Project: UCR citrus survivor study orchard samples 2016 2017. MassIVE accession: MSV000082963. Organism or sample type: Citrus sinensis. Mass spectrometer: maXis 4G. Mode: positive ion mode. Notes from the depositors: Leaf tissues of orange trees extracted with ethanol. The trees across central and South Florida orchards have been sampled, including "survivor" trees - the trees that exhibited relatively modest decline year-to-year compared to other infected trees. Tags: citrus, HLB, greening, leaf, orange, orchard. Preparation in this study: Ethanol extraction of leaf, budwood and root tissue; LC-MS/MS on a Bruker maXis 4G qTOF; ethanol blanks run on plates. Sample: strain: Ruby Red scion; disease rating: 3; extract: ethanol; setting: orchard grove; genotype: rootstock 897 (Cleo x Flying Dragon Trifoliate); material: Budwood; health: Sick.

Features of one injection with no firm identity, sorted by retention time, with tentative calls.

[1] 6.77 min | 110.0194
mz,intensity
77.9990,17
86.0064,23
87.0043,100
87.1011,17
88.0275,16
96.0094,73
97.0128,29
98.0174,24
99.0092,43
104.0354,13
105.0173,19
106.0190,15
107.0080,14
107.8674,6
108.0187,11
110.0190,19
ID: Probably not a sample metabolite as such: magnesium adduct ion, MgC2H7O2Na+. A better scan would help confirm this. Confidence 0.79.

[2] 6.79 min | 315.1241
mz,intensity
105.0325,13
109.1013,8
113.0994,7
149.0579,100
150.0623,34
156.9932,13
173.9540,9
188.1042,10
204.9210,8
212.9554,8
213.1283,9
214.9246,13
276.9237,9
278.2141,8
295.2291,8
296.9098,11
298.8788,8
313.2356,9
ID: Best ion formula, uncertain: C18H19O5+. A better scan would help confirm this. Much of the strong signal is not assigned to this ion.

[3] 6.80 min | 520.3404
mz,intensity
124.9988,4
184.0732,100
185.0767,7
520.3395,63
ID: C26H51NO7P+; most likely C26H50NO7P as [M+H]+. No structure assigned. Likely class: Glycerophospholipids. A better scan would help confirm this. Confidence 0.91.
Annotated peaks: 124.9988 = C2H6O4P+; 184.0732 = C5H15NO4P+; 520.3395 = precursor

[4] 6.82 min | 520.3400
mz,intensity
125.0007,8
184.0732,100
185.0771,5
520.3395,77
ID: Probably LPC 18:2, C26H50NO7P, as [M+H]+. Confidence 0.84.
Annotated peaks: 184.0732 = C5H15NO4P+; 520.3395 = precursor

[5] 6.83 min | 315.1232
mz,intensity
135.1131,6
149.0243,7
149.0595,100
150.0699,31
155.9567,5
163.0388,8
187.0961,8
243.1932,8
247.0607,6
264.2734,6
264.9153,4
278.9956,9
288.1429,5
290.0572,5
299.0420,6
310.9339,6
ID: Best ion formula, uncertain: C18H19O5+. A better scan would help confirm this. Confidence 0.75.
Annotated peaks: 149.0595 = C9H9O2+; 163.0388 = C9H7O3+; 247.0607 = C13H11O5+

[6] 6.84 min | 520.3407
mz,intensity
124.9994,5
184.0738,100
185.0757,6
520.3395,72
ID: C26H51NO7P+; most likely C26H50NO7P as [M+H]+. No structure assigned. Likely class: Glycerophospholipids. Confidence 0.96.
Annotated peaks: 124.9994 = C2H6O4P+; 184.0738 = C5H15NO4P+; 520.3395 = precursor

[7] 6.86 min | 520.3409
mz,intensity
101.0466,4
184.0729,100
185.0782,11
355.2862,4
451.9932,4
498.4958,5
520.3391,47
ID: A weak lead: LPC 18:2, C26H50NO7P, [M+H]+. Confidence 0.53.
Annotated peaks: 184.0729 = C5H15NO4P+; 520.3391 = precursor

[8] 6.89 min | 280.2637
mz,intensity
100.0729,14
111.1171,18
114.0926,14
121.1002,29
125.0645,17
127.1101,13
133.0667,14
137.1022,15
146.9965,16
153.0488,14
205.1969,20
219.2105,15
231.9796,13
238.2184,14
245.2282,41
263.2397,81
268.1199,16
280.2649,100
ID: Low-mass fragments fit 111.1171 C8H15+. No confident formula. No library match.

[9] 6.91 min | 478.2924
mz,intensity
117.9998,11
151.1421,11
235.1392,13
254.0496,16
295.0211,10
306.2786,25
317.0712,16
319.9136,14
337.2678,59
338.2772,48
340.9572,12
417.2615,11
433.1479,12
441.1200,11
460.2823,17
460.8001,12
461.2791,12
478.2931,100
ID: Best ion formula, uncertain: C23H45NO7P+.

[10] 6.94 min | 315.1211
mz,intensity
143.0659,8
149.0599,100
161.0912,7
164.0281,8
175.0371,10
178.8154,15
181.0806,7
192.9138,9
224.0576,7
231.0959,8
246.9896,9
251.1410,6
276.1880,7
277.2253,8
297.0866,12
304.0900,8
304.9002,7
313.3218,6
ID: Best ion formula, uncertain: C18H19O5+. A better scan would help confirm this. Confidence 0.69.
Annotated peaks: 149.0599 = C9H9O2+
Possible structures for C18H18O5 [M+H]+ (probability): 18% Diethylene glycol dibenzoate, O=C(OCCOCCOC(=O)c1ccccc1)c1ccccc1; 82% something else

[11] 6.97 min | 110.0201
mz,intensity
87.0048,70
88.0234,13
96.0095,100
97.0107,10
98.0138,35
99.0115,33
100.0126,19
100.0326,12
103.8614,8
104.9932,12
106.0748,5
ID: Probably not a sample metabolite as such: magnesium adduct ion, MgC2H4N3O+. A better scan would help confirm this. Confidence 0.90.

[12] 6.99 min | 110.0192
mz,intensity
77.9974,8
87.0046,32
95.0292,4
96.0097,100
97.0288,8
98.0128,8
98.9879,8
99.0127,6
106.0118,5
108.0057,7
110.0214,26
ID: Probably not a sample metabolite as such: magnesium adduct ion, MgC2H7O2Na+. A better scan would help confirm this. Confidence 0.80.

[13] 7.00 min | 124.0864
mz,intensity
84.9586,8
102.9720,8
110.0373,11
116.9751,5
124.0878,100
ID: Best ion formula, uncertain: C6H10N3+. A better scan would help confirm this.

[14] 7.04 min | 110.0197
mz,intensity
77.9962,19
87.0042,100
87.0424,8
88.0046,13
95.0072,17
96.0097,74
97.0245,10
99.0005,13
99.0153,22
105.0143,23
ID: Probably not a sample metabolite as such: magnesium adduct ion, MgC2H7O2Na+. A better scan would help confirm this. Confidence 0.79.

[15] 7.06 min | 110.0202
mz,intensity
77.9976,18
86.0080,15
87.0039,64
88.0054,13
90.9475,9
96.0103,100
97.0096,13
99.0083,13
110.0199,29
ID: Probably not a sample metabolite as such: magnesium adduct ion, MgC2H4N3O+. A better scan would help confirm this. Confidence 0.90.

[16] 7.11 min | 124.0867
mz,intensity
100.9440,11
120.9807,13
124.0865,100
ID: Best ion formula, uncertain: C6H10N3+. A better scan would help confirm this.

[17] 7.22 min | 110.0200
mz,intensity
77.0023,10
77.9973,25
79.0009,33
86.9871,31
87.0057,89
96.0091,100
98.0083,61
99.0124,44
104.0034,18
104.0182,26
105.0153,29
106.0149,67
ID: Probably not a sample metabolite as such: magnesium adduct ion, MgC2H4N3O+. A better scan would help confirm this. Confidence 0.90.

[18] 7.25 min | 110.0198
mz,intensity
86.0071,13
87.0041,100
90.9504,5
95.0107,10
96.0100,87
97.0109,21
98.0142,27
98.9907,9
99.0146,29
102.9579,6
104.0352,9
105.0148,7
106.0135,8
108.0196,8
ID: Probably not a sample metabolite as such: magnesium adduct ion, MgC2H4N3O+. A better scan would help confirm this. Confidence 0.90.

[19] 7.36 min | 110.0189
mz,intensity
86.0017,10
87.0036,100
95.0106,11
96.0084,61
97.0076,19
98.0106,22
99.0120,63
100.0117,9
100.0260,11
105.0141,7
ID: Probably not a sample metabolite as such: magnesium adduct ion, MgC2H7O2Na+. Confidence 0.81.

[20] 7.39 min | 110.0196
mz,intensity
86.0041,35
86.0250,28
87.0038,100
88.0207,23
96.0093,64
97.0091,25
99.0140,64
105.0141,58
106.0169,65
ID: Probably not a sample metabolite as such: magnesium adduct ion, MgC2H7O2Na+. A better scan would help confirm this. Confidence 0.80.

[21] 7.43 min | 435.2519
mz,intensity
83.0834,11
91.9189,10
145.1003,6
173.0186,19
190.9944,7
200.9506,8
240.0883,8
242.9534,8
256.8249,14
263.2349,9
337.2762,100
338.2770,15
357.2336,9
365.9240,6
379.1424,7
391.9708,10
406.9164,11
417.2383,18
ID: Best ion formula, uncertain: C21H40O7P+. A better scan would help confirm this.

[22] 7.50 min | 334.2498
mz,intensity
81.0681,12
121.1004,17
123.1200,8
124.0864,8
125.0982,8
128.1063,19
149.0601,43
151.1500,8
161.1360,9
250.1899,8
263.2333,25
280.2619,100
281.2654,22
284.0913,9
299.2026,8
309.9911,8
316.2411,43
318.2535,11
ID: Low-mass fragments fit 124.0864 C6H10N3+, 121.1004 C9H13+. No confident formula. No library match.

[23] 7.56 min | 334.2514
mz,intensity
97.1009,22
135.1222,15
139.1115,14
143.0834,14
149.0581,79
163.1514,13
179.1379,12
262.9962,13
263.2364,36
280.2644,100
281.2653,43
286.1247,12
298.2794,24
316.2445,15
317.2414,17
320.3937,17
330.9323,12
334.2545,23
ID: Low-mass fragments fit 97.1009 C7H13+. No confident formula. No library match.

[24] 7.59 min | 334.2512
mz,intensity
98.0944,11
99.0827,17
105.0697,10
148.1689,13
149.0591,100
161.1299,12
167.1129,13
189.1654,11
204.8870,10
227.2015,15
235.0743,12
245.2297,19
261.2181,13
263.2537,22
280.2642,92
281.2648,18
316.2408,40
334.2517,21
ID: Mass differences fit H2O to 316.2408. Low-mass fragments fit 105.0697 C8H9+. No confident formula. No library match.

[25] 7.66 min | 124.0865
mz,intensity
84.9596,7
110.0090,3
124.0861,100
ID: Best ion formula, uncertain: C6H10N3+. A better scan would help confirm this.
